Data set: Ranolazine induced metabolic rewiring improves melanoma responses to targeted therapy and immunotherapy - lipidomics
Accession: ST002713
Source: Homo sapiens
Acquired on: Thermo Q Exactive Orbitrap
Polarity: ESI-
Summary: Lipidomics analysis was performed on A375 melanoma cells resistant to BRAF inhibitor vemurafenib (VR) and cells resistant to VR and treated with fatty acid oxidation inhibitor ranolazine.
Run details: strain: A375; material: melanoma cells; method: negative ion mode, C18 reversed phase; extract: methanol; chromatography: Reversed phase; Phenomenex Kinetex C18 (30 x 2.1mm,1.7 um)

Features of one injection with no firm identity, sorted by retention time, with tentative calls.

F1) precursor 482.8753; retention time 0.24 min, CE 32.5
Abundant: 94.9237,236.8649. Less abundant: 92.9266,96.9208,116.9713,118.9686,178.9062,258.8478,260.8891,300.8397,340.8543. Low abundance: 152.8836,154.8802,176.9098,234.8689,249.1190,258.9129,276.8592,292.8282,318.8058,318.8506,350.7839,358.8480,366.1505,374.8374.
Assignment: Likely inorganic or metal-containing ion. Estimated probability 0.65. The spectrum may be mixed.

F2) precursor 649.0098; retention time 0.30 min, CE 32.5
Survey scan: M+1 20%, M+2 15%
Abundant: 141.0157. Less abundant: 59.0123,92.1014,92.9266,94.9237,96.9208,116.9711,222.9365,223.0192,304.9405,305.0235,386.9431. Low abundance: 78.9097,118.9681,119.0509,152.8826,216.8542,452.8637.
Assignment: Likely salt cluster ion: C14H24O18PNa6-. Estimated probability 0.87.

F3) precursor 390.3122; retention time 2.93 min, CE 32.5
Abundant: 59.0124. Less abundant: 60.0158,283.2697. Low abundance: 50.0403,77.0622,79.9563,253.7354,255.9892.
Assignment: Formula candidates: C23H40N3O2-, score 0.15. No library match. The spectrum may be mixed.

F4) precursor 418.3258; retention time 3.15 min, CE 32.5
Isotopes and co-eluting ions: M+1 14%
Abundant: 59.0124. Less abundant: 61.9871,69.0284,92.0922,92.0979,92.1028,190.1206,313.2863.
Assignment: Best ion formula, uncertain: C23H45O6-. The selected precursor is its M+1 isotope peak.

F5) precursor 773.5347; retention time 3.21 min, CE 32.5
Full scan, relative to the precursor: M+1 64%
Abundant: 281.2489 [C18H33O2-]. Less abundant: 55.1123,71.4794,78.9578,83.2425,99.3416,109.1951,152.9956 [C3H6O5P-],160.4765,187.5798,207.6056,257.5190.
Assignment: Ion C42H78O10P-, likely [M-H]- of C42H79O10P; structure open. Estimated probability 0.95.

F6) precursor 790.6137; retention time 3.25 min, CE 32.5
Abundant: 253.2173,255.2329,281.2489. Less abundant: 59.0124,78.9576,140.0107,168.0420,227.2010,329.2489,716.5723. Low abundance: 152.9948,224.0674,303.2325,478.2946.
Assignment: Likely the lipid SM 36:1;O2 (C41H83N2O6P, [M+CH3COO]-). The selected precursor is its M+1 isotope peak. Estimated probability 0.88. The spectrum may be mixed.

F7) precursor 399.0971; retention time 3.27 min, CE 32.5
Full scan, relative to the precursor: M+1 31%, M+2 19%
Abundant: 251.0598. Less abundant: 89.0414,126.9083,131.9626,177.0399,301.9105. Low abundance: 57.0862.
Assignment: Formula candidates: C14H23O11S-, score 0.11. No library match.

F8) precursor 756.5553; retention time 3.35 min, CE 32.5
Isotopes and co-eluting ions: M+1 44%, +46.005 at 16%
Abundant: 281.2484 [C18H33O2-],295.2650. Less abundant: 71.9277,170.9390,277.9136,363.4423.
Assignment: Best ion formula, uncertain: C42H79NO8P-.

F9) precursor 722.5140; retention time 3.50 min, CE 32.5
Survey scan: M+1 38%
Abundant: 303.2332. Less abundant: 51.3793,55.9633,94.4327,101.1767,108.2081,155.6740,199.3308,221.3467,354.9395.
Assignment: Likely the lipid PE O-36:5 (C41H74NO7P, [M-H]-). Some main peaks are unassigned, so the spectrum may be mixed.
